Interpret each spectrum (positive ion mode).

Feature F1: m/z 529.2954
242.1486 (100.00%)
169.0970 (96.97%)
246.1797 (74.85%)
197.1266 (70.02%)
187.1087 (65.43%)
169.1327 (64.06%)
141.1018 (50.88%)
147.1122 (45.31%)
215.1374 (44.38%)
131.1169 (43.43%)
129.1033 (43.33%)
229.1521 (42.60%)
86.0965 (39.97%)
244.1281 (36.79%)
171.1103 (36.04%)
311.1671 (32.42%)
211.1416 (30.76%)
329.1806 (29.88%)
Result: By mass alone: 86.0965 C5H12N+. No formula scored well. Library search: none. Retention 205 s.

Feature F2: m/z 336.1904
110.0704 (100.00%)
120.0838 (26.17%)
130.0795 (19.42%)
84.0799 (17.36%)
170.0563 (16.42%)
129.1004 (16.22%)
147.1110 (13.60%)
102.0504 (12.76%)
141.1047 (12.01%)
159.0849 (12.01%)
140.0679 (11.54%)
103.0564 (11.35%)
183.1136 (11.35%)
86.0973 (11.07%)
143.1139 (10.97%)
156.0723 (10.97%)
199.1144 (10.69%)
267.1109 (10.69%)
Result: C17H26N3O4+; most likely C17H25N3O4 as [M+H]+. No structure assigned. A better scan would help confirm this. Retention 198 s.
Assigned peaks: 183.1136 C9H15N2O2+ (loss of C8H11NO2); 170.0563 C6H8N3O3+ (loss of C11H18O); 147.1110 C6H15N2O2+ (loss of C11H11NO2); 110.0704 C5H8N3+; 86.0973 C5H12N+; 84.0799 C5H10N+
Candidates for C17H25N3O4 [M+H]+, with the chance of each: Val-Ala-Phe, CC(NC(=O)C(N)C(C)C)C(=O)NC(Cc1ccccc1)C(=O)O (7%); Gly-Leu-Phe, CC(C)CC(NC(=O)CN)C(=O)NC(Cc1ccccc1)C(=O)O (5%); Phe-Gly-Leu, CC(C)CC(NC(=O)CNC(=O)C(N)Cc1ccccc1)C(=O)O (3%); other (85%)

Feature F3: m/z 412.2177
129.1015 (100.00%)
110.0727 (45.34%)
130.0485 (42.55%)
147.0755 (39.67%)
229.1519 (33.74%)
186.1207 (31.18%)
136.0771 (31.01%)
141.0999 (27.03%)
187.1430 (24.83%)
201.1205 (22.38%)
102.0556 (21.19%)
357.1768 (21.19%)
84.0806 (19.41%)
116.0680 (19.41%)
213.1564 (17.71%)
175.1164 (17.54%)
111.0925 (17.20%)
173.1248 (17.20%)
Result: By mass alone: 111.0925 C6H11N2+, 102.0556 C4H8NO2+, 84.0806 C5H10N+. No formula scored well. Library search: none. Retention 203 s.

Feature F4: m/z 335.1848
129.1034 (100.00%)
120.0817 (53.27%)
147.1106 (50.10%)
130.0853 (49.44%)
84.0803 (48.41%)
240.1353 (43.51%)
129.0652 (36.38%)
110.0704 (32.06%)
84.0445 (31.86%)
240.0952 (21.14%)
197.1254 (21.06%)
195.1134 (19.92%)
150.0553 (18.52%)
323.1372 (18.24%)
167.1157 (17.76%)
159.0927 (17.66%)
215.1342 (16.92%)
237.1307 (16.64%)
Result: By mass alone: 84.0803 C5H10N+. No formula scored well. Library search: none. Retention 201 s.

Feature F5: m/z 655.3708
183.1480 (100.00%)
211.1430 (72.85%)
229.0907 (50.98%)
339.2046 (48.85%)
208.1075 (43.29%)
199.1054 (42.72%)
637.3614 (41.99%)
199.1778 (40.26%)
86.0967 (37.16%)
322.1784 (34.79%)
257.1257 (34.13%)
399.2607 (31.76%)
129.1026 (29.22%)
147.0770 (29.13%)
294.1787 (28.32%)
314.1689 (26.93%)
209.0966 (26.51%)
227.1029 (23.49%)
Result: Neutral losses: H2O to 637.3614. By mass alone: 86.0967 C5H12N+. Ranked ion formulas (unconfirmed): C35H51N4O8+ (score 0.14, explains 95%). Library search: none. Retention 193 s.

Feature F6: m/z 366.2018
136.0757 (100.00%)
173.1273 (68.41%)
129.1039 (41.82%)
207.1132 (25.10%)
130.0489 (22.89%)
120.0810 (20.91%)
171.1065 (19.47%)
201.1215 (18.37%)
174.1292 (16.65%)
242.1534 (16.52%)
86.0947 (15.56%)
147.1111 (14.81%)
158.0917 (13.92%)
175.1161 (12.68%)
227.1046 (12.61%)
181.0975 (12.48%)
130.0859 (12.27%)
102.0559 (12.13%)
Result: Tentative composition C18H28N3O5+. Retention 193 s.
Assigned peaks: 242.1534 C16H20NO+ (loss of C2H8N2O4); 207.1132 C11H15N2O2+ (loss of C7H13NO3); 201.1215 C9H17N2O3+ (loss of C9H11NO2); 181.0975 C9H13N2O2+ (loss of C9H15NO3); 173.1273 C8H17N2O2+ (loss of C10H11NO3); 158.0917 C6H12N3O2+; 147.1111 C6H15N2O2+; 136.0757 C8H10NO+; 130.0859 C6H12NO2+; 130.0489 C5H8NO3+; 129.1039 C6H13N2O+; 120.0810 C8H10N+; 102.0559 C4H8NO2+; 86.0947 C5H12N+
Candidates for C18H27N3O5 [M+H]+, with the chance of each: Tyr-Ala-Ile, CCC(C)C(NC(=O)C(C)NC(=O)C(N)Cc1ccc(O)cc1)C(=O)O (4%); Ala-Tyr-Ile, CCC(C)C(NC(=O)C(Cc1ccc(O)cc1)NC(=O)C(C)N)C(=O)O (4%); CNCC(=O)NC(Cc1ccc(O)cc1)C(=O)NC(CC(C)C)C(=O)O (in silico) (3%); other (89%)

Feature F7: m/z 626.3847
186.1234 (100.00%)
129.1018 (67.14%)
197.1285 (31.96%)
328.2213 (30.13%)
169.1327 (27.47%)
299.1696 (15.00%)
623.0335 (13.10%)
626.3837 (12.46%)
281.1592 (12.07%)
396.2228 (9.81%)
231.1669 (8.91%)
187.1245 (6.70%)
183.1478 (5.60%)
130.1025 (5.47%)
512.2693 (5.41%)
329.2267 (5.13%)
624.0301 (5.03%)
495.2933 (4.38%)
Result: C29H52N7O8+; most likely C29H51N7O8 as [M+H]+. No structure assigned. Retention 201 s.
Assigned peaks: 626.3837 precursor; 512.2693 C23H38N5O8+ (loss of C6H14N2); 197.1285 C10H17N2O2+; 186.1234 C8H16N3O2+; 169.1327 C9H17N2O+; 129.1018 C6H13N2O+

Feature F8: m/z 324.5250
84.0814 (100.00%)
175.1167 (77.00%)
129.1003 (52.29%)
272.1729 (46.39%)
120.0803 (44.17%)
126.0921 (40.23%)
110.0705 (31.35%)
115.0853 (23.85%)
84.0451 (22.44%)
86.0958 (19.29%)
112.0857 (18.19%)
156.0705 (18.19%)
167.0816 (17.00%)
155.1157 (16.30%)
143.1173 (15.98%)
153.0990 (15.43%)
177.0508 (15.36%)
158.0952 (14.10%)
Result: By mass alone: 115.0853 C5H11N2O+, 86.0958 C5H12N+, 84.0814 C5H10N+, 84.0451 C4H6NO+. No formula scored well. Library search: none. Retention 201 s.

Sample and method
Organism or sample type: Mus musculus
Mass spectrometer: maXis
Method: C18 reverse phase, ESI positive, maXis Impact HD
Background: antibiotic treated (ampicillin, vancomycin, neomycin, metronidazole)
Extract: methanol-water (7:3)
Health: healthy
Material: duodenum
Treatment: gavage of Glycocholic acid
Dataset: Antibiotic Mice All Tissue
MassIVE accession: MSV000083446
